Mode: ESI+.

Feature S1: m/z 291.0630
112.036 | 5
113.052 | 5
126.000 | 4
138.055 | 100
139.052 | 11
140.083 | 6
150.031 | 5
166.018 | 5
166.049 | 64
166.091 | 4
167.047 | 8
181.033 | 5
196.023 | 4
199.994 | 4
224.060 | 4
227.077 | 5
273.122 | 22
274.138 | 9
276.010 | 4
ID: Formula candidates: C10H15N2O6S+ (70% of fragment height). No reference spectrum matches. Retention 0.5 min.

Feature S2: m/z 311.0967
264.051 | 9
279.074 | 100 C14H10F3N2O+
280.076 | 15
311.098 | 22 precursor
ID: [M+H]+ of C15H13F3N2O2; best candidate, uncertain: COC(=O)c1cccnc1Nc1cccc(C(F)(F)F)c1C. Retention 6.3 min.
Chance of each structure for C15H13F3N2O2 [M+H]+: COC(=O)c1cccnc1Nc1cccc(C(F)(F)F)c1C, p=0.70; something else, p=0.30

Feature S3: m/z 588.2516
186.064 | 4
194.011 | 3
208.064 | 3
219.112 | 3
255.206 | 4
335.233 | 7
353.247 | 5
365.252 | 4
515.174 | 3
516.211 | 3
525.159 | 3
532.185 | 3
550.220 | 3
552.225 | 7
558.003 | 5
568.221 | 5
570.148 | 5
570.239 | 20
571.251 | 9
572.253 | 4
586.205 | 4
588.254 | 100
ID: Precursor loses H2O to 570.239. Formula: undetermined. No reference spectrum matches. Retention 4.0 min.

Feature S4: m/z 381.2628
119.083 | 8
133.102 | 10 C10H13+
143.082 | 12
145.097 | 9
159.116 | 25 C12H15+
161.130 | 15
165.089 | 11 C10H13O2+
171.116 | 11 C13H15+
173.131 | 11 C13H17+
175.146 | 13 C13H19+
185.130 | 12
187.148 | 9 C14H19+
197.130 | 9
211.147 | 7
219.135 | 9
253.193 | 100 C19H25+
254.196 | 26
281.230 | 11
285.189 | 9
309.217 | 9
327.230 | 58 C22H31O2+
328.236 | 14
ID: Likely formula C22H36O5 ([M+H]+, ion C22H37O5+). Class: Steroids and steroid derivatives. Retention 4.7 min.
Chance of each structure for C22H36O5 [M+H]+: Dinorhyocholic acid, CC(C(=O)O)C1CCC2C3C(O)C(O)C4CC(O)CCC4(C)C3CCC12C, p=0.28; Dinoravicholic acid, CC(C(=O)O)C1C(O)CC2C3C(O)CC4CC(O)CCC4(C)C3CCC21C, p=0.07; something else, p=0.65

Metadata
Source given for the study: animalia
Acquired on: maXis
Preparation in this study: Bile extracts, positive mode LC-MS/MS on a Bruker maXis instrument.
Method: positive mode LC-MS/MS, maXis
Material: bile
Title: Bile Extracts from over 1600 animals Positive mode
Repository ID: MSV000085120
